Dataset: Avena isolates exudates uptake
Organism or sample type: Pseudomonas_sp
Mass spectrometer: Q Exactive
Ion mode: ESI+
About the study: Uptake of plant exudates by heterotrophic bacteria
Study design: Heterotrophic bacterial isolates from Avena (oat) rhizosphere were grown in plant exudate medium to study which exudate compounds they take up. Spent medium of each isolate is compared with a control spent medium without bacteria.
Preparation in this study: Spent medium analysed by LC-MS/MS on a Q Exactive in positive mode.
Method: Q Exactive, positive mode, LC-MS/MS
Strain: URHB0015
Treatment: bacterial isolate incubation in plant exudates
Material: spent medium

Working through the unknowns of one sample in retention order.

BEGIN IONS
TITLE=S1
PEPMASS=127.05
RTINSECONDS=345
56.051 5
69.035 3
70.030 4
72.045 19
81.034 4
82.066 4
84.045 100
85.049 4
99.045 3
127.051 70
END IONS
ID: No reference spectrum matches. No confident formula. By mass alone: 84.045 C4H6NO+. Often a marker: 84.045 (glutamate or glutamine fragment); isomers are possible.

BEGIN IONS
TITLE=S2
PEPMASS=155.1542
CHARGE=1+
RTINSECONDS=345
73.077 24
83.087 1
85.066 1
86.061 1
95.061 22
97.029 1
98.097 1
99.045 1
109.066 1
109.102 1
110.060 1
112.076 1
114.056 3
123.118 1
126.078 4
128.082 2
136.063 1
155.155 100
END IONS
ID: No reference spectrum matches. No confident formula. By mass alone: 98.097 C6H12N+.

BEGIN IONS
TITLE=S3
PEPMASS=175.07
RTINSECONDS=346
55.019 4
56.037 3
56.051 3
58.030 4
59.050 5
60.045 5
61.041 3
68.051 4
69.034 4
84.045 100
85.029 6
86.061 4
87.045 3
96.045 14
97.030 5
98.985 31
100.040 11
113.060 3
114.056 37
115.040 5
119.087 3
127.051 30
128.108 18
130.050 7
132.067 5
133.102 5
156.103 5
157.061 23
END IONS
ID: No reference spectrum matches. No confident formula. By mass alone: 130.050 C5H8NO3+.

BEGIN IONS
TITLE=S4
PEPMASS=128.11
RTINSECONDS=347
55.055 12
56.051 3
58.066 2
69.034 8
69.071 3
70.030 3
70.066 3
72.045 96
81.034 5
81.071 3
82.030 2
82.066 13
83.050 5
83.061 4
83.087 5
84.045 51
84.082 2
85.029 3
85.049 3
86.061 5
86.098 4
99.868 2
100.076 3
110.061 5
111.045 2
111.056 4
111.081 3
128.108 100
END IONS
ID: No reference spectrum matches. No confident formula. By mass alone: 83.087 C6H11+.

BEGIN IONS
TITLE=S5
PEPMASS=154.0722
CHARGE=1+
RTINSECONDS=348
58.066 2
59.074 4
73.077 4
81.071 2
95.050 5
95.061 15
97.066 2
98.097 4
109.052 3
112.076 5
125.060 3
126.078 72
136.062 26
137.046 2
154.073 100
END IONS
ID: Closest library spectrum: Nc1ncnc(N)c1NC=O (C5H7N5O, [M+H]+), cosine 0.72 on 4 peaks; too weak to name it. No confident formula. By mass alone: 136.062 C5H6N5+. Often a marker: 136.062 (protonated adenine); isomers are possible.

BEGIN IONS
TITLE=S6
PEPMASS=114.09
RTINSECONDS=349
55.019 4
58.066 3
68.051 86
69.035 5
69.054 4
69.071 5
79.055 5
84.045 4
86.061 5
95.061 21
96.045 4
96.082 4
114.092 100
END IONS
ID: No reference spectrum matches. No confident formula.

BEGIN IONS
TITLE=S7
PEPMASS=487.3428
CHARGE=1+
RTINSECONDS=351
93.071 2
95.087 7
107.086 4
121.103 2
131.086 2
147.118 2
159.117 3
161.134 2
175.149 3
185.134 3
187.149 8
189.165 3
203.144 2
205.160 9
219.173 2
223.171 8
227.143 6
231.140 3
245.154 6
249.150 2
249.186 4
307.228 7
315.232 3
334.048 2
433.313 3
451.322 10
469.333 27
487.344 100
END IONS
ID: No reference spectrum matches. No confident formula. By mass alone: 159.117 C12H15+, 147.118 C11H15+, 131.086 C10H11+, 107.086 C8H11+.

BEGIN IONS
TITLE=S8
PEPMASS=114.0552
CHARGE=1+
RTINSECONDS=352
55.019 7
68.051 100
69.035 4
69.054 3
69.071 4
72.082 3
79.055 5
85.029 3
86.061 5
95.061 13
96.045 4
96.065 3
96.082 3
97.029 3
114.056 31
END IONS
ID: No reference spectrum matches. No confident formula. By mass alone: 86.061 C4H8NO+.

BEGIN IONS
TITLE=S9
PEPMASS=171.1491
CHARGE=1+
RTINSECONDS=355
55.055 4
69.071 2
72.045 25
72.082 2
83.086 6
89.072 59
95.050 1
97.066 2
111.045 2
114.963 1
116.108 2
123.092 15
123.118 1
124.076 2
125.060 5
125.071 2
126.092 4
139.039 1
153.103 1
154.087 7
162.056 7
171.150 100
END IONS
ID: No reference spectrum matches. No confident formula. By mass alone: 126.092 C7H12NO+, 89.072 C3H9N2O+, 83.086 C6H11+.

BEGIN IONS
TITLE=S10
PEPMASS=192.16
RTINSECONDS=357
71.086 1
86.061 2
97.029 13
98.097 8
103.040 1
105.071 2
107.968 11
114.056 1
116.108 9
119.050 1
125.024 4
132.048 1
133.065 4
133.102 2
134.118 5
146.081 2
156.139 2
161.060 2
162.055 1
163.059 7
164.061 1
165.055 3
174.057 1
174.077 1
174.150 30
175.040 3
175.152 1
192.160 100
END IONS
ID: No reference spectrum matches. No confident formula. By mass alone: 174.150 C9H20NO2+, 134.118 C6H16NO2+, 116.108 C6H14NO+.

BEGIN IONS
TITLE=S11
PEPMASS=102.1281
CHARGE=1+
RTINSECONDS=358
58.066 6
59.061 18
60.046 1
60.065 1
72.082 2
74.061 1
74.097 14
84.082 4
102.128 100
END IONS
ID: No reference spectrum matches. No confident formula. By mass alone: 74.097 C4H12N+, 72.082 C4H10N+.

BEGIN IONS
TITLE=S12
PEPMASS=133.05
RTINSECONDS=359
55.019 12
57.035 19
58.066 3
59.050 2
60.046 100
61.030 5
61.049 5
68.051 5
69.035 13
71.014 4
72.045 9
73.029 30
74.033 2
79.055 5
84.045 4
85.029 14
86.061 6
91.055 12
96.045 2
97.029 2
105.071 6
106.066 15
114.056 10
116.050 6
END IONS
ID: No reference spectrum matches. No confident formula. By mass alone: 85.029 C4H5O2+.

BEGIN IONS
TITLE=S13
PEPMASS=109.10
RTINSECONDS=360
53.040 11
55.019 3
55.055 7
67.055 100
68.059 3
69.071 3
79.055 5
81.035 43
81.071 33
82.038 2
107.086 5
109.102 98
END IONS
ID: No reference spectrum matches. No confident formula.

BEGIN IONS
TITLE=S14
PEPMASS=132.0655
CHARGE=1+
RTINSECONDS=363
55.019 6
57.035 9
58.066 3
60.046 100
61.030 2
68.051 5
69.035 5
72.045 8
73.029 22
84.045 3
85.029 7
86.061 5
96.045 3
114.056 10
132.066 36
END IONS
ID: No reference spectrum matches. No confident formula. By mass alone: 114.056 C5H8NO2+, 86.061 C4H8NO+, 85.029 C4H5O2+.

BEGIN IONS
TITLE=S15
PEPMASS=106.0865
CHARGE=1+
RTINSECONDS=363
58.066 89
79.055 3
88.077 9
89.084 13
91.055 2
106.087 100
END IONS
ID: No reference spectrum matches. No confident formula. By mass alone: 88.077 C4H10NO+.

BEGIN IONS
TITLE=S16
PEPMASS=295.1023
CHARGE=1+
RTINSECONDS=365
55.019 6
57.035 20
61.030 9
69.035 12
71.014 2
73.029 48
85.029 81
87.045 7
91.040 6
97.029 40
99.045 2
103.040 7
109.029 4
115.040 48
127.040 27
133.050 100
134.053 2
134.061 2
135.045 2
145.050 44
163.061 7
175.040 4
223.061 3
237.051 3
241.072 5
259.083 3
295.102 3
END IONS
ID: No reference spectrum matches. No confident formula. By mass alone: 145.050 C6H9O4+, 133.050 C5H9O4+, 127.040 C6H7O3+, 115.040 C5H7O3+, 103.040 C4H7O3+, 97.029 C5H5O2+, 91.040 C3H7O3+, 87.045 C4H7O2+, 85.029 C4H5O2+.

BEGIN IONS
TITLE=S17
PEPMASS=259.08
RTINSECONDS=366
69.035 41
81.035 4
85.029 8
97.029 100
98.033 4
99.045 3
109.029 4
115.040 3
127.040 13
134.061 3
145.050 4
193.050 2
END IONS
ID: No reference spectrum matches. No confident formula. By mass alone: 127.040 C6H7O3+, 97.029 C5H5O2+, 85.029 C4H5O2+.

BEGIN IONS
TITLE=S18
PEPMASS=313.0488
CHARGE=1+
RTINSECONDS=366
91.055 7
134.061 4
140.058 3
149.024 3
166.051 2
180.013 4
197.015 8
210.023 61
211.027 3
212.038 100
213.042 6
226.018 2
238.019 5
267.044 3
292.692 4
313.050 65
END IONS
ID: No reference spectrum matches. No confident formula. By mass alone: 91.055 C7H7+.

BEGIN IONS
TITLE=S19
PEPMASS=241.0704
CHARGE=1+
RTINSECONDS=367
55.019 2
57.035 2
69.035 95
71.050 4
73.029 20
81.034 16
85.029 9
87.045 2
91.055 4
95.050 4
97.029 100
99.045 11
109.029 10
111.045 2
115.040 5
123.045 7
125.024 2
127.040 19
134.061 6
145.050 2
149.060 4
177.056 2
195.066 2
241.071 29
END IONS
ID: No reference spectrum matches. No confident formula. By mass alone: 127.040 C6H7O3+, 123.045 C7H7O2+, 109.029 C6H5O2+, 99.045 C5H7O2+, 97.029 C5H5O2+, 81.034 C5H5O+.
